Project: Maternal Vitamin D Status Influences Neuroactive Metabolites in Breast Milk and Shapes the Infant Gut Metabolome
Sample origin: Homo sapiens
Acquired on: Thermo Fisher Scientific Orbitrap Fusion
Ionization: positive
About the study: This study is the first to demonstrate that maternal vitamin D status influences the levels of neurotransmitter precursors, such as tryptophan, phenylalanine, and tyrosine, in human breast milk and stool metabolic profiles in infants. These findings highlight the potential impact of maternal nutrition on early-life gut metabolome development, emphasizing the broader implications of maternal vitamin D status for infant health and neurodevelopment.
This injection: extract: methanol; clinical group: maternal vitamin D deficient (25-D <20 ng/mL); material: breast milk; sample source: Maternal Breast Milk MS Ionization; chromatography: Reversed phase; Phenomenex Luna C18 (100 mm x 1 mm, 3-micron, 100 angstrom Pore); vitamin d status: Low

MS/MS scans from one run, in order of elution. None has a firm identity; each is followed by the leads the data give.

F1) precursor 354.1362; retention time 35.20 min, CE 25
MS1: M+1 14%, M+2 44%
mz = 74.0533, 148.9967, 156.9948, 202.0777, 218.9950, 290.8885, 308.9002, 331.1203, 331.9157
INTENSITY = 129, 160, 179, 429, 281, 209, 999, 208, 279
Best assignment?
Likely nickel adduct ion: NiC14H32O4S+. Confidence 0.52.

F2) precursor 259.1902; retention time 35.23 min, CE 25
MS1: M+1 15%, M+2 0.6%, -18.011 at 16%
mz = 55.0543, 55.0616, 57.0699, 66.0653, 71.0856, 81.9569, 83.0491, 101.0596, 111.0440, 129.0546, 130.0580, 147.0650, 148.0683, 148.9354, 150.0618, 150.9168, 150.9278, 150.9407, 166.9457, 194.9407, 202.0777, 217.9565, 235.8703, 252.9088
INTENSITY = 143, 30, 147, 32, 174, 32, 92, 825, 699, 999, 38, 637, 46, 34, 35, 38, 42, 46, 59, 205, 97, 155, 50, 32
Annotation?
Main product ions: 129.0546 C6H9O3+, 111.0440 C6H7O2+, 101.0596 C5H9O2+. Likely Mono(2-ethylhexyl) adipate, CCCCC(CC)COC(=O)CCCCC(=O)O or a close isomer (C14H26O4, [M+H]+). Confidence 0.81.
Ranked candidates for C14H26O4 [M+H]+: Mono(2-ethylhexyl) adipate, CCCCC(CC)COC(=O)CCCCC(=O)O (0.20); Diisobutyl adipate, CC(C)COC(=O)CCCCC(=O)OCC(C)C (0.04); not listed (0.76)

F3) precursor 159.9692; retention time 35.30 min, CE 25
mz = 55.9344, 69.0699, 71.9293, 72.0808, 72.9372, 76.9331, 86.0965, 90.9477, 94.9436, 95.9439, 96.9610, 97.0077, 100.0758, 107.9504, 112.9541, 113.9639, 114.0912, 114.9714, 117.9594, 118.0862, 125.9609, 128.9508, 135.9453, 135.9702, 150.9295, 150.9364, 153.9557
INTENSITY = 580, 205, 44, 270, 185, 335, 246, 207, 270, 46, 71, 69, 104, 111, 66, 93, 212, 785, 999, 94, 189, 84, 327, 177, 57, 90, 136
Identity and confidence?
Reads as inorganic or metal-containing ion. Confidence 0.65. The spectrum may be mixed.

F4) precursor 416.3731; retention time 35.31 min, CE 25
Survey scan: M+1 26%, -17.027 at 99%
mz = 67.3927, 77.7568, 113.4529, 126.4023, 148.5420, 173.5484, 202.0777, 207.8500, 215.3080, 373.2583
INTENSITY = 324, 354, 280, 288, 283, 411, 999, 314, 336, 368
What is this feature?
Best ion formula, uncertain: C24H50NO4+. Some main peaks are unassigned, so the spectrum may be mixed.

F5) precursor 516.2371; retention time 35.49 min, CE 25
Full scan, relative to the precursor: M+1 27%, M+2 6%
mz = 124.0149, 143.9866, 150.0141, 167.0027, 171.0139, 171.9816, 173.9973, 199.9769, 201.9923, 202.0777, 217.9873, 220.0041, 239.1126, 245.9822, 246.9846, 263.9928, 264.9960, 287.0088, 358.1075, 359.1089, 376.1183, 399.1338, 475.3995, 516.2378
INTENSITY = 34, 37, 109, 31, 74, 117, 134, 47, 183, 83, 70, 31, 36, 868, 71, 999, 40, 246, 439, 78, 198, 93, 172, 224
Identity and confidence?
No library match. Tentative formulas, best first: C23H38N3O8S+ 0.34.

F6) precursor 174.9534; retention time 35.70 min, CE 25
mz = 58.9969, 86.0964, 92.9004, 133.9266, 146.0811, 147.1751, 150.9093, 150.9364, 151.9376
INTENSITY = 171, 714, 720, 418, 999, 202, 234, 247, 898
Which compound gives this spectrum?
Reads as inorganic or metal-containing ion. Confidence 0.80.

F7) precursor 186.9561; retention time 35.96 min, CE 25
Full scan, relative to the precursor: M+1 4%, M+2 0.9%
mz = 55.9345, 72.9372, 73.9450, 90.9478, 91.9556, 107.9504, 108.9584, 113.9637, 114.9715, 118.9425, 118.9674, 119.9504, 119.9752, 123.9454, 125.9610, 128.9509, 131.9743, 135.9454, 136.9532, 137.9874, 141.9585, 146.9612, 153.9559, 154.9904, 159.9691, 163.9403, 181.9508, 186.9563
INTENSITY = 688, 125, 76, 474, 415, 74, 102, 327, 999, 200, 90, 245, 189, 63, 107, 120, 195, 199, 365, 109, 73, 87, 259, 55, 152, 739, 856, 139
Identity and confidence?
Reads as inorganic or metal-containing ion. Confidence 0.80.

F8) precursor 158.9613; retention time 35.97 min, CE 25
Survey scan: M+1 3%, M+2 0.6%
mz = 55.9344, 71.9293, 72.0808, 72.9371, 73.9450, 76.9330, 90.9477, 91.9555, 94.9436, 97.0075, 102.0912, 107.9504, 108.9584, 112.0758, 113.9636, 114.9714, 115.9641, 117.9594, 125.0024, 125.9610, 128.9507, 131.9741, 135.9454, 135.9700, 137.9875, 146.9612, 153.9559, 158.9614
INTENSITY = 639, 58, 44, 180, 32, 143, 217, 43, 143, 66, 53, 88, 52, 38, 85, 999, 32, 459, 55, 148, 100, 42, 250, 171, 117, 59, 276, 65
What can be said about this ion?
Reads as inorganic or metal-containing ion. Confidence 0.80.

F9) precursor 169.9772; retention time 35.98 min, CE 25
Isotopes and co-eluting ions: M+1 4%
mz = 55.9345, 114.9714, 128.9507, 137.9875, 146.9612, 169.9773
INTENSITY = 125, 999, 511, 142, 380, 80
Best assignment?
Reads as inorganic or metal-containing ion. Confidence 0.80.

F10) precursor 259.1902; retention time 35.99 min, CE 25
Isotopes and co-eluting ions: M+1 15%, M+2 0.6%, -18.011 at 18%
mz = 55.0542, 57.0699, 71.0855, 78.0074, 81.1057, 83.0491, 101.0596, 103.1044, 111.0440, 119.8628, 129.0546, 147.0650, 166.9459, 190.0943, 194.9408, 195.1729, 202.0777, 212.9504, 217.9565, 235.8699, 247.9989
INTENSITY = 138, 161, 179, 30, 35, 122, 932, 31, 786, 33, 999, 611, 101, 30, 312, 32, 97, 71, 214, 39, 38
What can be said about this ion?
Fragment formulas: 129.0546 C6H9O3+, 111.0440 C6H7O2+, 101.0596 C5H9O2+. Likely Mono(2-ethylhexyl) adipate, CCCCC(CC)COC(=O)CCCCC(=O)O or a close isomer (C14H26O4, [M+H]+). Class: Fatty Acyls. Confidence 0.81.
Ranked candidates for C14H26O4 [M+H]+: Mono(2-ethylhexyl) adipate, CCCCC(CC)COC(=O)CCCCC(=O)O (0.20); Diisobutyl adipate, CC(C)COC(=O)CCCCC(=O)OCC(C)C (0.04); not listed (0.76)

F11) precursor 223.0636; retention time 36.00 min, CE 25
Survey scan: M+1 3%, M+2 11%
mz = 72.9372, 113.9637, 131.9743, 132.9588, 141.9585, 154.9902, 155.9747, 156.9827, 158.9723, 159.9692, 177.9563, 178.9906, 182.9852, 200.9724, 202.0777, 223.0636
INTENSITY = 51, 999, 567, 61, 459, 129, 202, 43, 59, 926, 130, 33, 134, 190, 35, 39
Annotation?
Reads as inorganic or metal-containing ion. This scan alone may not settle the call. Confidence 0.78.

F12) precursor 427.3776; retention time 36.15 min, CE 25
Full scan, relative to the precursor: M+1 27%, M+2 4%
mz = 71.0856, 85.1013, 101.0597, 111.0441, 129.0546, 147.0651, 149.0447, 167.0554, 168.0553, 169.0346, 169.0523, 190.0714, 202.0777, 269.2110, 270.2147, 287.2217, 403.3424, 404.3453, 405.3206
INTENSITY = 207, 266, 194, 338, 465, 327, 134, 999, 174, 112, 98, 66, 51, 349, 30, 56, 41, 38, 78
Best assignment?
Fragment formulas: 269.2110 C16H29O3+, 147.0651 C6H11O4+, 129.0546 C6H9O3+, 111.0441 C6H7O2+. C26H51O4+; most likely C26H50O4 as [M+H]+. No structure assigned. Confidence 0.98.
Ranked candidates for C26H50O4 [M+H]+: bis(8-methylnonyl) hexanedioate, CC(C)CCCCCCCOC(=O)CCCCC(=O)OCCCCCCCC(C)C (0.13); didecyl hexanedioate, CCCCCCCCCCOC(=O)CCCCC(=O)OCCCCCCCCCC (0.05); CC(C)CCCC(C)CCOC(=O)CCCCC(=O)OCCC(C)CCCC(C)C (in silico) (0.04); bis(5-methyl-2-propan-2-ylhexyl) hexanedioate, CC(C)CCC(COC(=O)CCCCC(=O)OCC(CCC(C)C)C(C)C)C(C)C (0.04); bis(2-ethyloctyl) hexanedioate, CCCCCCC(CC)COC(=O)CCCCC(=O)OCC(CC)CCCCCC (0.04); not listed (0.70)

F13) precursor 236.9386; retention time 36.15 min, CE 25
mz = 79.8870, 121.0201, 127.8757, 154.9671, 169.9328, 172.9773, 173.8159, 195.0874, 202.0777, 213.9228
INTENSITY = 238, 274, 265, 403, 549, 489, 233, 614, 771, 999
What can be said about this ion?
Reads as inorganic or metal-containing ion. Confidence 0.80.

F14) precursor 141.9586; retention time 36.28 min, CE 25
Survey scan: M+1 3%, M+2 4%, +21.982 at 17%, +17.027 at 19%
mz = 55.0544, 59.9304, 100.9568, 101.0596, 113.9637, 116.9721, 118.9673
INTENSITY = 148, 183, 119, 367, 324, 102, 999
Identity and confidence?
Reads as inorganic or metal-containing ion. Confidence 0.80.

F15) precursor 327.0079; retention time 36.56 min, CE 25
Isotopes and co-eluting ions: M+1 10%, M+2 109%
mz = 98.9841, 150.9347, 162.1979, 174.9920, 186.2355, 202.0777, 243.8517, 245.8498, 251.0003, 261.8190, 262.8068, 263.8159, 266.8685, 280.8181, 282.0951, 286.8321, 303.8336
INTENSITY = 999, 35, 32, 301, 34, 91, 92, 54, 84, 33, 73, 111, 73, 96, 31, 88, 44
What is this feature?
C9H19Cl3O4P+; most likely C9H18Cl3O4P as [M+H]+. No structure assigned. This scan alone may not settle the call. Confidence 0.76.
Ranked candidates for C9H18Cl3O4P [M+H]+: Tris(2-chloropropyl) phosphate, CC(Cl)COP(=O)(OCC(C)Cl)OCC(C)Cl (0.30); Tris(1-chloro-2-propyl)phosphate, CC(CCl)OP(=O)(OC(C)CCl)OC(C)CCl (0.26); 1-chloropropan-2-yl bis(2-chloropropyl) phosphate, CC(Cl)COP(=O)(OCC(C)Cl)OC(C)CCl (0.05); 1-chloropropan-2-yl bis(3-chloropropyl) phosphate, CC(CCl)OP(=O)(OCCCCl)OCCCCl (0.04); bis(1-chloropropan-2-yl) 2-chloropropyl phosphate, CC(Cl)COP(=O)(OC(C)CCl)OC(C)CCl (0.03); not listed (0.32)
